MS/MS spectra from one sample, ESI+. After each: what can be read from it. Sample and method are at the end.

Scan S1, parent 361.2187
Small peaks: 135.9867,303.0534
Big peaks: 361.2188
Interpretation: The ion is C16H34NaO7+. Another ion of the same compound would help confirm this. Elutes at 339 s. Energy setting: 40.

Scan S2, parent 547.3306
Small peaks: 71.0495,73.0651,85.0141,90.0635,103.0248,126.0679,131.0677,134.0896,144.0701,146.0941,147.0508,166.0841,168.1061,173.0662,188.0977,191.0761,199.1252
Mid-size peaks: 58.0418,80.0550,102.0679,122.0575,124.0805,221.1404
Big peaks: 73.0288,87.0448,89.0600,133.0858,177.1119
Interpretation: Likely dodecaethylene glycol, OCCOCCOCCOCCOCCOCCOCCOCCOCCOCCOCCOCCO (C24H50O13, [M+H]+). The spectrum may be mixed. Elutes at 346 s. Energy setting: 40.
Peaks: 73.0288 = C3H5O2+ | 73.0651 = C4H9O+ | 87.0448 = C4H7O2+ | 89.0600 = C4H9O2+ (piece *CCOCCO) | 133.0858 = C6H13O3+ (piece *CCOCCOCCO) | 177.1119 = C8H17O4+ (piece *CCOCCOCCOCCO)
Candidates for C24H50O13 [M+H]+, with the chance of each: dodecaethylene glycol, OCCOCCOCCOCCOCCOCCOCCOCCOCCOCCOCCOCCO 77% | other 23%

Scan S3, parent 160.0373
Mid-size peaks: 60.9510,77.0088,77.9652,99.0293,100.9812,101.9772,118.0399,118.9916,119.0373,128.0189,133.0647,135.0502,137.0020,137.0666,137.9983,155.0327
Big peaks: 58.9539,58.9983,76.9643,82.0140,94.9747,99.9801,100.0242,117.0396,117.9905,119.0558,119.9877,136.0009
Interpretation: Probably not a sample metabolite as such: magnesium adduct ion, MgC5H11NOCl+. Elutes at 350 s. Energy setting: 40.

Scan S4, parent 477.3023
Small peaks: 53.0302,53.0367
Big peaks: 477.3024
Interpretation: The ion is C22H46NaO9+. Another ion of the same compound would help confirm this. Elutes at 354 s. Energy setting: 40.

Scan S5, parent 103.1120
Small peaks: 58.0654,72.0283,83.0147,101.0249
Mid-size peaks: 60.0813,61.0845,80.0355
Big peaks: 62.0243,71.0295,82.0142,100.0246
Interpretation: Tentative composition C6H15O+. Another ion of the same compound would help confirm this. Some main peaks are unassigned, so the spectrum may be mixed. The spectrum may be mixed. Elutes at 355 s. Energy setting: 40.

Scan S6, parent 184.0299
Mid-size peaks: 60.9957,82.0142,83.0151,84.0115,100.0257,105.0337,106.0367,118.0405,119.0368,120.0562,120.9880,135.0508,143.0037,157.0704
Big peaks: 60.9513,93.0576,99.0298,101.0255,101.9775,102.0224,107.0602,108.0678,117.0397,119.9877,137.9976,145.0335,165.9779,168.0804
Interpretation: Small ions: 107.0602 C6H7N2+. Formula: undetermined. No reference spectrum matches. The spectrum may be mixed. Elutes at 355 s. Energy setting: 40.

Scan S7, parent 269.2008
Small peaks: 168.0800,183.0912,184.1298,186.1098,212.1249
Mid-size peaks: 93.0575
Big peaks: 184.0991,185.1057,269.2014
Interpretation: Likely 6PPD, CC(C)CC(C)Nc1ccc(Nc2ccccc2)cc1 (C18H24N2, [M+H]+). This spectrum alone may not be enough to confirm it. Elutes at 356 s. Energy setting: 40.
Peaks: 184.0991 = C12H12N2+• | 269.2014 = C18H25N2+ (precursor)
Candidates for C18H24N2 [M+H]+, with the chance of each: 6PPD, CC(C)CC(C)Nc1ccc(Nc2ccccc2)cc1 71% | other 29%

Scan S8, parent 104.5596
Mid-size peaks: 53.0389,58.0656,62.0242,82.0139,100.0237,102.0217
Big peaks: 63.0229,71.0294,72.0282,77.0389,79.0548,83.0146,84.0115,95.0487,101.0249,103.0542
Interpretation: Formula: undetermined. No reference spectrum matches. The spectrum may be mixed. Elutes at 357 s. Energy setting: 40.

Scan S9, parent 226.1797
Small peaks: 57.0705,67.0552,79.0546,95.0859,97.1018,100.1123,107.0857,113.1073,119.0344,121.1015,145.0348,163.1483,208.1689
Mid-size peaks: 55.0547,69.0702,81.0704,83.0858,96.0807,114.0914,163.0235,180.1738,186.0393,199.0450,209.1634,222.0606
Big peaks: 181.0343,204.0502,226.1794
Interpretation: Tentative composition C13H24NO2+. This spectrum alone may not be enough to confirm it. Some main peaks are unassigned, so the spectrum may be mixed. Elutes at 359 s. Energy setting: 40.

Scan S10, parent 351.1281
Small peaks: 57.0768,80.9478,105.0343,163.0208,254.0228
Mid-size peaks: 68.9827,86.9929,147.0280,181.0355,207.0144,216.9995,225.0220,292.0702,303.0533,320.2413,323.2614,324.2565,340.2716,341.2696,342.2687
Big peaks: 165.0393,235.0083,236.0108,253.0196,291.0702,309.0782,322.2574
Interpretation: Tentative formulas, best first: C14H23O10+ (38% of fragment height). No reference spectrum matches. Elutes at 360 s. Energy setting: 40.

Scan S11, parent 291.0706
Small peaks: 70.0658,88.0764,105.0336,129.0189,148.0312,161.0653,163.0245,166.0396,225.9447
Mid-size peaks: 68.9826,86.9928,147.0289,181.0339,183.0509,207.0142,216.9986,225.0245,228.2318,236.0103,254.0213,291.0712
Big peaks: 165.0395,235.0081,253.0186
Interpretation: Precursor loses C4H8 to 235.0081. Small ions: 147.0289 C5H7O5+. Formula: undetermined. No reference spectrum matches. Elutes at 360 s. Energy setting: 40.

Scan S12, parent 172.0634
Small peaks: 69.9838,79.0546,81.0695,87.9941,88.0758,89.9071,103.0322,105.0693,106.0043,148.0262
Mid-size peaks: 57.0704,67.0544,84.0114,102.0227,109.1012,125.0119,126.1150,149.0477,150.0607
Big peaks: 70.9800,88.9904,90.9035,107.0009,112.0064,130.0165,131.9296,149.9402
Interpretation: Precursor loses C3H6 to 130.0165. Small ions: 109.1012 C8H13+, 67.0544 C5H7+, 57.0704 C4H9+. Formula: undetermined. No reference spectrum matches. Elutes at 363 s. Energy setting: 40.

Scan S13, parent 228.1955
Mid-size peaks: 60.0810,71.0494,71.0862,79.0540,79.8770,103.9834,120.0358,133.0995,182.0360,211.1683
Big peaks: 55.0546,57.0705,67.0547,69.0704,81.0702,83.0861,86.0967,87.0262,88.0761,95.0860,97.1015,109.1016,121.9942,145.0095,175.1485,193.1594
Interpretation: Ion C13H26NO2+, likely [M+H]+ of C13H25NO2; structure open. Elutes at 364 s. Energy setting: 40.
Peaks: 55.0546 = C4H7+ | 57.0705 = C4H9+ | 60.0810 = C3H10N+ | 67.0547 = C5H7+ | 69.0704 = C5H9+ | 71.0494 = C4H7O+ | 71.0862 = C5H11+ | 79.0540 = C6H7+ | 81.0702 = C6H9+ | 83.0861 = C6H11+ | 86.0967 = C5H12N+ | 88.0761 = C4H10NO+ | 95.0860 = C7H11+ | 97.1015 = C7H13+ | 109.1016 = C8H13+ | 175.1485 = C13H19+ | 193.1594 = C13H21O+

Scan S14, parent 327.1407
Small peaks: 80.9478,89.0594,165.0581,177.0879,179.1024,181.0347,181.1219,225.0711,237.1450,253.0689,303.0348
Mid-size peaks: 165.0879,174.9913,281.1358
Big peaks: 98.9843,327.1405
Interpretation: Ion C14H24NaO7+, likely [M+Na]+ of C14H24O7; structure open. Elutes at 364 s. Energy setting: 40.
Peaks: 89.0594 = C4H9O2+ | 165.0879 = C8H14NaO2+ | 177.0879 = C9H14NaO2+ | 181.0347 = C5H9O7+ | 181.1219 = C11H17O2+ | 253.0689 = C10H14NaO6+ | 281.1358 = C13H22NaO5+ | 327.1405 = C14H24NaO7+ (precursor)
Candidates for C14H24O7 [M+Na]+, with the chance of each: 1,3-Dibutyl citrate, CCCCOC(=O)CC(O)(CC(=O)OCCCC)C(=O)O 8% | CC(C)COC(=O)CC(O)(CC(=O)OCC(C)C)C(=O)O 4% | other 88%

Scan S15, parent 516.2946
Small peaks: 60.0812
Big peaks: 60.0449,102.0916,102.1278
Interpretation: Tentative formulas, best first: C29H42NO7+ (91% of fragment height). Assuming C29H42NO7+: main product ions: 102.1278 C6H16N+, 102.0916 C5H12NO+, 60.0449 C2H6NO+. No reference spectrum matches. Elutes at 366 s. Energy setting: 40.

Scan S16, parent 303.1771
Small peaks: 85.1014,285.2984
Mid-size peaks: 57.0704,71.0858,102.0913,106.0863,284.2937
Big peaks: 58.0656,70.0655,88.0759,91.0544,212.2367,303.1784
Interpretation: Small ions: 106.0863 C4H12NO2+, 102.0913 C5H12NO+, 91.0544 C7H7+, 88.0759 C4H10NO+, 71.0858 C5H11+, 70.0655 C4H8N+, 58.0656 C3H8N+, 57.0704 C4H9+. Possible markers: 91.0544 (benzyl or tropylium), 70.0655 (proline immonium). Formula: undetermined. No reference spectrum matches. Elutes at 366 s. Energy setting: 40.

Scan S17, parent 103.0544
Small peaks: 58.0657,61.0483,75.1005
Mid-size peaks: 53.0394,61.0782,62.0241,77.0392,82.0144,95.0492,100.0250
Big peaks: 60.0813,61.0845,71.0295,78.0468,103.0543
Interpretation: The ion is C8H7+. May be an in-source fragment. The spectrum may be mixed. Elutes at 366 s. Energy setting: 40.

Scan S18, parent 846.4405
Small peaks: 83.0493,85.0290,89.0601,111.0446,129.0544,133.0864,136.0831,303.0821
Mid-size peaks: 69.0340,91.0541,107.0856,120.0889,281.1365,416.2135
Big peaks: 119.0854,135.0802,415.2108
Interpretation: Small ions: 135.0802 C9H11O+, 119.0854 C9H11+, 107.0856 C8H11+, 91.0541 C7H7+, 69.0340 C4H5O+. Formula: undetermined. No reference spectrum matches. Elutes at 367 s. Energy setting: 40.

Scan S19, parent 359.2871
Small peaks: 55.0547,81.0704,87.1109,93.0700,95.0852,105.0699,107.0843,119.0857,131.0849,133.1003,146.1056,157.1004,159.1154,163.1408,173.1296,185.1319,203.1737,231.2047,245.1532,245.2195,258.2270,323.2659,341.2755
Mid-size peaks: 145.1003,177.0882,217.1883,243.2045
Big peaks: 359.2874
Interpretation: Precursor loses 2 H2O to 323.2659. Small ions: 119.0857 C9H11+, 105.0699 C8H9+, 95.0852 C7H11+, 93.0700 C7H9+, 81.0704 C6H9+, 55.0547 C4H7+. Formula: undetermined. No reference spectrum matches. Elutes at 367 s. Energy setting: 40.

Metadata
Organism: Homo sapiens
Acquired on: Thermo Orbitrap Exploris 120
Sample: method: positive ion mode, C18; material: whole blood; chromatography: Reversed phase; ACQUITY UPLC BEH C18 (100 x 2.1mm,1.7um)
Dataset: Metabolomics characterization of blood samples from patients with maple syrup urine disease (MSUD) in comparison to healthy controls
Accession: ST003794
